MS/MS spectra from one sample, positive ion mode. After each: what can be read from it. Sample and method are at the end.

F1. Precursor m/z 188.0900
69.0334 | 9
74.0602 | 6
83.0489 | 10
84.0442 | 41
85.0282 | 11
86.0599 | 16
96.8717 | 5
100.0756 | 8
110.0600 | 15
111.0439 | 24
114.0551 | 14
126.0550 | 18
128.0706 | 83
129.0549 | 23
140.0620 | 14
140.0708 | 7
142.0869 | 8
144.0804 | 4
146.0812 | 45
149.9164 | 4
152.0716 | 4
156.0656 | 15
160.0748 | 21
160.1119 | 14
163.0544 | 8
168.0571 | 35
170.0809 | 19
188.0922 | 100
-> Likely formula C8H13NO4 ([M+H]+, ion C8H14NO4+). Confidence 0.85. tR 1.4 min.
Fragment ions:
  188.0922 precursor
  170.0809 C8H12NO3+ (loss of H2O)
  156.0656 C7H10NO3+ (loss of CH4O)
  146.0812 C6H12NO3+ (loss of C2H2O)
  142.0869 C7H12NO2+ (loss of CH2O2)
  140.0708 C7H10NO2+ (loss of CH4O2)
  129.0549 C6H9O3+ (loss of C2H5NO)
  128.0706 C6H10NO2+ (loss of C2H4O2)
  126.0550 C6H8NO2+ (loss of C2H6O2)
  114.0551 C5H8NO2+ (loss of C3H6O2)
  111.0439 C6H7O2+ (loss of C2H7NO2)
  110.0600 C6H8NO+ (loss of C2H6O3)
  100.0756 C5H10NO+ (loss of C3H4O3)
  86.0599 C4H8NO+
  85.0282 C4H5O2+
  84.0442 C4H6NO+
  83.0489 C5H7O+
  74.0602 C3H8NO+
  69.0334 C4H5O+

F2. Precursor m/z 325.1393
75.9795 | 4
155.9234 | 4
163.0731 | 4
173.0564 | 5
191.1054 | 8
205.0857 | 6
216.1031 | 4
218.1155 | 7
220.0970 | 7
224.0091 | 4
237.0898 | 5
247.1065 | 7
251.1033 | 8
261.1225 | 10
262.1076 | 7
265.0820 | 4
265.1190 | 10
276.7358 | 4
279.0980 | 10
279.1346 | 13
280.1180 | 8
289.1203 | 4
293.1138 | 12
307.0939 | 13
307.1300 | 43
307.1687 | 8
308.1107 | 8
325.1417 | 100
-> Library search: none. No formula scored well. Precursor loses CH4O to 293.1138, CH2O2 to 279.1346, C2H6O to 279.0980, C2H4O2 to 265.1190. tR 1.4 min.

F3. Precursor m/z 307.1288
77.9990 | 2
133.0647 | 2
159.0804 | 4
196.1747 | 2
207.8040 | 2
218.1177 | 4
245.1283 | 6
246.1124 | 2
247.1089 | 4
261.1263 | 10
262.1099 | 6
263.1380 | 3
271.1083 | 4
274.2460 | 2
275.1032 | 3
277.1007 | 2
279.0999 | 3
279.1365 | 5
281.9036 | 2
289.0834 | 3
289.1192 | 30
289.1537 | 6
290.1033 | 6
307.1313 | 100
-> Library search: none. No formula scored well. Precursor loses NH3 to 290.1033, H2O to 289.1192, CH4O to 275.1032, 2 H2O to 271.1083. tR 1.5 min.

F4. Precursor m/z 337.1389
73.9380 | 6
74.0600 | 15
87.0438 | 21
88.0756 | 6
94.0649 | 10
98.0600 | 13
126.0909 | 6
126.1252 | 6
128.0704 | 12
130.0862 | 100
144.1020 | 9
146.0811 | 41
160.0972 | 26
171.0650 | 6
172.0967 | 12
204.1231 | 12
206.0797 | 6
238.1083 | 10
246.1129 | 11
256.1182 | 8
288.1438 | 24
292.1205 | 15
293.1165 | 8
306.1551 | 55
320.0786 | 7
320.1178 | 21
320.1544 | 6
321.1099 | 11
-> Tentative composition C16H21N2O6+. Confidence 0.61. tR 1.4 min.
Fragment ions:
  256.1182 C12H18NO5+ (loss of C4H3NO)
  246.1129 C14H16NO3+ (loss of C2H5NO3)
  238.1083 C12H16NO4+ (loss of C4H5NO2)
  172.0967 C8H14NO3+
  171.0650 C8H11O4+
  160.0972 C7H14NO3+
  146.0811 C6H12NO3+
  144.1020 C7H14NO2+
  130.0862 C6H12NO2+
  128.0704 C6H10NO2+
  126.0909 C7H12NO+
  98.0600 C5H8NO+
  94.0649 C6H8N+
  88.0756 C4H10NO+
  87.0438 C4H7O2+
  74.0600 C3H8NO+

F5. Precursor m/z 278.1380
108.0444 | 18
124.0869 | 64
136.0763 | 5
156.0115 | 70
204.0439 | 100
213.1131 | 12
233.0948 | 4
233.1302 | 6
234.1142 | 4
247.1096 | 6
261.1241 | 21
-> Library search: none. No formula scored well. Small ions: 124.0869 C6H10N3+, 108.0444 C6H6NO+. tR 1.5 min.

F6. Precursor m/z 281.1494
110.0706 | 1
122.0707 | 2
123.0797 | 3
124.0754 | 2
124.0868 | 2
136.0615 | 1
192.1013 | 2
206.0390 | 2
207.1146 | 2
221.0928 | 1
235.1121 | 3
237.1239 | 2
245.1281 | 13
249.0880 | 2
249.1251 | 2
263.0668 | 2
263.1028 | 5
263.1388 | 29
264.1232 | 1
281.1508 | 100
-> Tentative composition C14H21N2O4+. Confidence 0.59. tR 1.3 min.
Fragment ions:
  281.1508 precursor
  264.1232 C14H18NO4+ (loss of NH3)
  263.1388 C14H19N2O3+ (loss of H2O)
  245.1281 C14H17N2O2+ (loss of 2 H2O)
  237.1239 C12H17N2O3+ (loss of C2H4O)
  221.0928 C11H13N2O3+ (loss of C3H8O)
  192.1013 C11H14NO2+ (loss of C3H7NO2)
  124.0754 C7H10NO+
  123.0797 C8H11O+

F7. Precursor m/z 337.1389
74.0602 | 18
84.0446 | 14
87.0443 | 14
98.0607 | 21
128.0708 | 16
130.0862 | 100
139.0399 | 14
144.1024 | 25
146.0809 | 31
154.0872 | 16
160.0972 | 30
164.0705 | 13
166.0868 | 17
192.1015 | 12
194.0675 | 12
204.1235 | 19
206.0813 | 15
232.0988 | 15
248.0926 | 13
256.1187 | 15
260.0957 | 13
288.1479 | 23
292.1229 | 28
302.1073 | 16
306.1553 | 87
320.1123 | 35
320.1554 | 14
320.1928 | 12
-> Tentative composition C16H21N2O6+. A better scan would help confirm this. Confidence 0.82. tR 1.2 min.
Fragment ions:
  320.1123 C16H18NO6+ (loss of NH3)
  256.1187 C12H18NO5+ (loss of C4H3NO)
  248.0926 C13H14NO4+ (loss of C3H7NO2)
  206.0813 C11H12NO3+
  192.1015 C11H14NO2+
  166.0868 C9H12NO2+
  164.0705 C9H10NO2+
  160.0972 C7H14NO3+
  154.0872 C8H12NO2+
  146.0809 C6H12NO3+
  144.1024 C7H14NO2+
  130.0862 C6H12NO2+
  128.0708 C6H10NO2+
  98.0607 C5H8NO+
  87.0443 C4H7O2+
  84.0446 C4H6NO+
  74.0602 C3H8NO+

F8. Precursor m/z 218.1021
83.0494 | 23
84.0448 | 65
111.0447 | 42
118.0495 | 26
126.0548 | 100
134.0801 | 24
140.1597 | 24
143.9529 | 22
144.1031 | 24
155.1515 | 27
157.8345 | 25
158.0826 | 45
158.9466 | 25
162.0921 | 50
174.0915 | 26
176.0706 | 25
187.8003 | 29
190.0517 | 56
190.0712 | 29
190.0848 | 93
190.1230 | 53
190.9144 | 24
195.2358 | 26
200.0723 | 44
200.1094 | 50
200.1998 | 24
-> Tentative composition C9H16NO5+. tR 1.5 min.

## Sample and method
Source given for the study: environmental samples
Instrument: Q Exactive
Preparation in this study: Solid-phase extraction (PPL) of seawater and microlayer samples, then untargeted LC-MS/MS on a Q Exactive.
This injection: material: total organic matter; setting: seaspray mesocosm; extract: solid-phase extraction (PPL)
Title: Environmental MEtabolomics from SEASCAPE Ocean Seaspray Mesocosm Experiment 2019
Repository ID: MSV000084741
